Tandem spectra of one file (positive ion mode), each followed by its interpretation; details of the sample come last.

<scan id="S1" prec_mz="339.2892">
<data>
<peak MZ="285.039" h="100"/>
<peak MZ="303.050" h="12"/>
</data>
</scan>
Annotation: The ion is C21H39O3+. A better scan would help confirm this. Much of the strong signal is not assigned to this ion. Eluted at 302 s.

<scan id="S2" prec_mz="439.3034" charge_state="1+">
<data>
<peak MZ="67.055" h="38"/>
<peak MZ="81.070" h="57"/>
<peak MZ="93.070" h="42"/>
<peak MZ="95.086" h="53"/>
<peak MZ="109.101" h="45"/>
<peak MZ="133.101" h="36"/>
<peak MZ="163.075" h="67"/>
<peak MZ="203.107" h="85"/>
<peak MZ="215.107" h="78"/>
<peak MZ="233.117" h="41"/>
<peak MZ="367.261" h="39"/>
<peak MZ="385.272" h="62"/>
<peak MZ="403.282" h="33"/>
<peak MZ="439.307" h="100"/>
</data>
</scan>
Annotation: Mass differences fit 2 H2O to 403.282, 3 H2O to 385.272. Low-mass fragments fit 109.101 C8H13+, 95.086 C7H11+, 93.070 C7H9+, 81.070 C6H9+, 67.055 C5H7+. Formula candidates: C23H44NaO6+, score 0.14. Eluted at 293 s.

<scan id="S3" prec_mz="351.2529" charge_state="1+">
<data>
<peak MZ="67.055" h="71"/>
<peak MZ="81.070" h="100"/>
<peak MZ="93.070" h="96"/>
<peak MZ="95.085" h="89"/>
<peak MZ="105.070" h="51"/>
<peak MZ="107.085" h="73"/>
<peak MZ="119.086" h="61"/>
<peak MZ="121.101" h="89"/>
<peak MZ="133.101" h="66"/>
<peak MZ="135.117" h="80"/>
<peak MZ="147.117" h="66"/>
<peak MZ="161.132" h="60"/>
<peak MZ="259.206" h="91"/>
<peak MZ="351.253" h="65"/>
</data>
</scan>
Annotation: Tentatively the lipid MG 18:4 (C21H34O4, [M+H]+). Estimated probability 0.68. Eluted at 296 s.
Peaks:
m/z 351.253 C21H35O4+ (precursor)
m/z 259.206 C18H27O+
m/z 161.132 C12H17+
m/z 119.086 C9H11+
m/z 107.085 C8H11+
m/z 105.070 C8H9+
m/z 95.085 C7H11+
m/z 93.070 C7H9+
m/z 81.070 C6H9+
m/z 67.055 C5H7+

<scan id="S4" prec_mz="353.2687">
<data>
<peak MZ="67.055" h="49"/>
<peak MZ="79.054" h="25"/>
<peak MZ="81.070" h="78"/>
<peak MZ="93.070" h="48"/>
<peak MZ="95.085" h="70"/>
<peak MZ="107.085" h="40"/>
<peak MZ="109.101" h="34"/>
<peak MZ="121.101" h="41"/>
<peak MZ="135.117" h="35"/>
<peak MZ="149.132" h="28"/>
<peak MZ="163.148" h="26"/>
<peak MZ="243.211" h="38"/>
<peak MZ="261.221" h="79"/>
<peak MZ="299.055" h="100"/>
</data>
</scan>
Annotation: The ion is C21H37O4+. Likely class: Fatty Acyls. Estimated probability 1.00. Eluted at 291 s.
Peaks:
m/z 261.221 C18H29O+
m/z 243.211 C18H27+
m/z 163.148 C12H19+
m/z 149.132 C11H17+
m/z 109.101 C8H13+
m/z 107.085 C8H11+
m/z 95.085 C7H11+
m/z 93.070 C7H9+
m/z 81.070 C6H9+
m/z 79.054 C6H7+
m/z 67.055 C5H7+

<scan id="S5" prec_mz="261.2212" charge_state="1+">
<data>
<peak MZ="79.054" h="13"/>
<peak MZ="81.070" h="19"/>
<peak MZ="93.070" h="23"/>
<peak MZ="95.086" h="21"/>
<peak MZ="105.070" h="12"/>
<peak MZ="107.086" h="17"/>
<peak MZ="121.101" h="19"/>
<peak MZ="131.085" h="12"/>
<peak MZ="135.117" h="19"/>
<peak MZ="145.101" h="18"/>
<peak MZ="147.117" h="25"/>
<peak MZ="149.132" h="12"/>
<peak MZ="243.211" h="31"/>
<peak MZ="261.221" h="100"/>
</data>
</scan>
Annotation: Tentatively the lipid FA 18:3 (C18H30O2, [M+H-H2O]+). Estimated probability 0.54. Eluted at 299 s.
Peaks:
m/z 261.221 C18H29O+ (precursor)
m/z 243.211 C18H27+
m/z 149.132 C11H17+
m/z 145.101 C11H13+
m/z 131.085 C10H11+
m/z 107.086 C8H11+
m/z 105.070 C8H9+
m/z 95.086 C7H11+
m/z 93.070 C7H9+
m/z 81.070 C6H9+
m/z 79.054 C6H7+

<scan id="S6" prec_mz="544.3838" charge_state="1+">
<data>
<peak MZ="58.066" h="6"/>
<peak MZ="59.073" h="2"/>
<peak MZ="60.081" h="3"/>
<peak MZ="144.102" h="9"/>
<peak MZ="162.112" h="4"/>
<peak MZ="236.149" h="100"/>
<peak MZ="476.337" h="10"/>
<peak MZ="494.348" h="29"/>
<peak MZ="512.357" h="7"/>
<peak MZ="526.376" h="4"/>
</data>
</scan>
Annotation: Formula candidates: C29H54NO8+, score 0.90. If right, neutral C29H53NO8, [M+H]+. If C29H54NO8+: main product ions: 512.357 C28H50NO7+, 494.348 C28H48NO6+, 476.337 C28H46NO5+, 236.149 C10H22NO5+, 144.102 C7H14NO2+, 58.066 C3H8N+. Eluted at 290 s.

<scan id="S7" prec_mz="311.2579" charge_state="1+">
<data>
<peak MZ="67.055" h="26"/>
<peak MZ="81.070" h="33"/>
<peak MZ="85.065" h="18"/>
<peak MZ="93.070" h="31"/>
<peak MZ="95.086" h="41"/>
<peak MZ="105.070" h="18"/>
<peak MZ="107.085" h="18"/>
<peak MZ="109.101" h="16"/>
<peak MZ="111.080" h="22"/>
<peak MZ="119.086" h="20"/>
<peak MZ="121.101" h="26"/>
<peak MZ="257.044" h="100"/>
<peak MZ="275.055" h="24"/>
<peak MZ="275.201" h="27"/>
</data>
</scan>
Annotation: The ion is C19H35O3+. Estimated probability 0.99. Eluted at 302 s.
Peaks:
m/z 119.086 C9H11+
m/z 111.080 C7H11O+
m/z 109.101 C8H13+
m/z 107.085 C8H11+
m/z 105.070 C8H9+
m/z 95.086 C7H11+
m/z 93.070 C7H9+
m/z 85.065 C5H9O+
m/z 81.070 C6H9+
m/z 67.055 C5H7+

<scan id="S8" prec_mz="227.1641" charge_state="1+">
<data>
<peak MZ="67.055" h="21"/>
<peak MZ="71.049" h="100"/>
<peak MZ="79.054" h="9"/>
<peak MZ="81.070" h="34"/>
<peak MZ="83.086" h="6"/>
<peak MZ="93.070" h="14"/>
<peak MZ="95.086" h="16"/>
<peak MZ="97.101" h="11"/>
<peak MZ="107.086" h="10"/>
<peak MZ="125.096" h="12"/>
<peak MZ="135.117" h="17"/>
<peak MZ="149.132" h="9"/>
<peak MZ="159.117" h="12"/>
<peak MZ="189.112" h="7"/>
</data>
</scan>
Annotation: Tentatively the lipid FA 12:2;O methyl ester (C13H22O3, [M+H]+). Estimated probability 0.58. Eluted at 300 s.
Peaks:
m/z 159.117 C12H15+
m/z 149.132 C11H17+
m/z 125.096 C8H13O+
m/z 107.086 C8H11+
m/z 97.101 C7H13+
m/z 95.086 C7H11+
m/z 93.070 C7H9+
m/z 83.086 C6H11+
m/z 81.070 C6H9+
m/z 79.054 C6H7+
m/z 71.049 C4H7O+
m/z 67.055 C5H7+

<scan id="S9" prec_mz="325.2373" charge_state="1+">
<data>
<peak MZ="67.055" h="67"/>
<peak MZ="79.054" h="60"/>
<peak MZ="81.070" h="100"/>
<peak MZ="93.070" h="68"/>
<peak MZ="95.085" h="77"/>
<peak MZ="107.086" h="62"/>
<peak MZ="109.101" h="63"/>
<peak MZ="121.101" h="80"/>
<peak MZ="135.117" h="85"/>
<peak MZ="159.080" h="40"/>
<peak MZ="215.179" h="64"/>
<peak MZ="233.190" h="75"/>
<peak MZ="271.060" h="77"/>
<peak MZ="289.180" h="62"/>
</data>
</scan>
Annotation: Likely the lipid MG 16:3 (C19H32O4, [M+H]+). Estimated probability 0.76. Eluted at 290 s.
Peaks:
m/z 233.190 C16H25O+
m/z 215.179 C16H23+
m/z 159.080 C11H11O+
m/z 109.101 C8H13+
m/z 107.086 C8H11+
m/z 95.085 C7H11+
m/z 93.070 C7H9+
m/z 81.070 C6H9+
m/z 79.054 C6H7+
m/z 67.055 C5H7+

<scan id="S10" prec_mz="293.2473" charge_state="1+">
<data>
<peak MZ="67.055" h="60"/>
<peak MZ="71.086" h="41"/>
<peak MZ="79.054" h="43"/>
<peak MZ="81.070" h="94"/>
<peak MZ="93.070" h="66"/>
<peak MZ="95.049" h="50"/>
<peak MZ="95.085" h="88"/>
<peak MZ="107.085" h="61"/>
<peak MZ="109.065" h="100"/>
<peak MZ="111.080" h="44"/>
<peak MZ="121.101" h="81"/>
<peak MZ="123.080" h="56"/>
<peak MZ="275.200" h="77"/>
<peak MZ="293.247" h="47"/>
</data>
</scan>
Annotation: Tentatively the lipid FA 18:3 methyl ester (C19H32O2, [M+H]+). Estimated probability 0.54. Eluted at 302 s.
Peaks:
m/z 293.247 C19H33O2+ (precursor)
m/z 123.080 C8H11O+
m/z 111.080 C7H11O+
m/z 109.065 C7H9O+
m/z 107.085 C8H11+
m/z 95.085 C7H11+
m/z 95.049 C6H7O+
m/z 93.070 C7H9+
m/z 81.070 C6H9+
m/z 79.054 C6H7+
m/z 71.086 C5H11+
m/z 67.055 C5H7+

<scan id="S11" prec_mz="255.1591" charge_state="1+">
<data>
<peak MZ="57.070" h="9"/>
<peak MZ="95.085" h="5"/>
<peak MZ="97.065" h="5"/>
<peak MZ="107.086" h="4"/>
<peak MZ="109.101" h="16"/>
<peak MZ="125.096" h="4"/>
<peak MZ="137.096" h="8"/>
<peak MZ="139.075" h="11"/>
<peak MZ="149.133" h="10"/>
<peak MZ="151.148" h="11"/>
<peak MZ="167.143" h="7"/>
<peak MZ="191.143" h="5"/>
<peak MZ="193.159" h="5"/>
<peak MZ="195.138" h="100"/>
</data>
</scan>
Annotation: C14H23O4+; most likely C14H22O4 as [M+H]+. No structure assigned. Estimated probability 0.89. Eluted at 289 s.
Peaks:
m/z 195.138 C12H19O2+
m/z 193.159 C13H21O+
m/z 191.143 C13H19O+
m/z 167.143 C11H19O+
m/z 151.148 C11H19+
m/z 149.133 C11H17+
m/z 139.075 C8H11O2+
m/z 137.096 C9H13O+
m/z 109.101 C8H13+
m/z 107.086 C8H11+
m/z 97.065 C6H9O+
m/z 95.085 C7H11+
m/z 57.070 C4H9+

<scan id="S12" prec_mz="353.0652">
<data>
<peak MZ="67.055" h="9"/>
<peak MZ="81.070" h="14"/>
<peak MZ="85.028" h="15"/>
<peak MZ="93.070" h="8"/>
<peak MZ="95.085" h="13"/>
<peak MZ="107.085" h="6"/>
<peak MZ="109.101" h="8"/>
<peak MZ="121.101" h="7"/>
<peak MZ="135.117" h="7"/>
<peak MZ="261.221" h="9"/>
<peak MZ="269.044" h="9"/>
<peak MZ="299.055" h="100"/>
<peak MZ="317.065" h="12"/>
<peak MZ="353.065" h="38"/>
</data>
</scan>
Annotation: Ion formula probably C19H13O7+. Estimated probability 0.70. Eluted at 289 s.
Peaks:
m/z 353.065 C19H13O7+ (precursor)
m/z 299.055 C16H11O6+
m/z 269.044 C15H9O5+
m/z 85.028 C4H5O2+

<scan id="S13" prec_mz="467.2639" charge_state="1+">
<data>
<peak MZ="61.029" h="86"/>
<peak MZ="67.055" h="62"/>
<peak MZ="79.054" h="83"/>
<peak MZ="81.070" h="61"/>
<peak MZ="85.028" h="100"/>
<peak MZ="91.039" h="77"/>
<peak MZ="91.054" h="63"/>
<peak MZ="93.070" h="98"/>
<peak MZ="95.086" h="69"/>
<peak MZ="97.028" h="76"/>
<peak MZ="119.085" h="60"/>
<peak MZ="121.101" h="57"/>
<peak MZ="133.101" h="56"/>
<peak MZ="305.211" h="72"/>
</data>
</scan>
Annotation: Likely the lipid MGMG 16:4 (C25H40O9, [M+H-H2O]+). Estimated probability 0.77. Eluted at 294 s.
Peaks:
m/z 305.211 C19H29O3+
m/z 119.085 C9H11+
m/z 97.028 C5H5O2+
m/z 95.086 C7H11+
m/z 93.070 C7H9+
m/z 91.054 C7H7+
m/z 91.039 C3H7O3+
m/z 85.028 C4H5O2+
m/z 81.070 C6H9+
m/z 79.054 C6H7+
m/z 67.055 C5H7+
m/z 61.029 C2H5O2+

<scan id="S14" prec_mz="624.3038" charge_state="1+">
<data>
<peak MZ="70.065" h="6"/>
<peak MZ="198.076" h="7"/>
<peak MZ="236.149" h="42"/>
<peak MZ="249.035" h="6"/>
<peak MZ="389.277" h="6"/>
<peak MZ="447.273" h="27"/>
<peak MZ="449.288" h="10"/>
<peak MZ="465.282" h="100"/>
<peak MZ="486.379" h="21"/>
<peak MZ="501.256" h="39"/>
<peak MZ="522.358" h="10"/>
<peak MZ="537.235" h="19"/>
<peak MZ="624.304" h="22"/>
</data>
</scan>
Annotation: Low-mass fragments fit 70.065 C4H8N+. Eluted at 301 s.

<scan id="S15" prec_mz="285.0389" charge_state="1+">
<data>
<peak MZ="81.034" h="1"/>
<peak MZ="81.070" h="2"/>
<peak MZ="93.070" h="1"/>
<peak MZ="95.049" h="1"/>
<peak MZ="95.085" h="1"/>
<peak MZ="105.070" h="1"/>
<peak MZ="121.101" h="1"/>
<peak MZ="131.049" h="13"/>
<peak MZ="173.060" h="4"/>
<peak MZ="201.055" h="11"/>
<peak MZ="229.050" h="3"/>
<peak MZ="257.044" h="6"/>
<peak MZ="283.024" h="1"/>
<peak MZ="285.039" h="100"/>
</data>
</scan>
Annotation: Ion formula probably C15H9O6+. A better scan would help confirm this. Eluted at 288 s.

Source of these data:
Source given for the study: environmental samples
Mass spectrometer: Q Exactive
Preparation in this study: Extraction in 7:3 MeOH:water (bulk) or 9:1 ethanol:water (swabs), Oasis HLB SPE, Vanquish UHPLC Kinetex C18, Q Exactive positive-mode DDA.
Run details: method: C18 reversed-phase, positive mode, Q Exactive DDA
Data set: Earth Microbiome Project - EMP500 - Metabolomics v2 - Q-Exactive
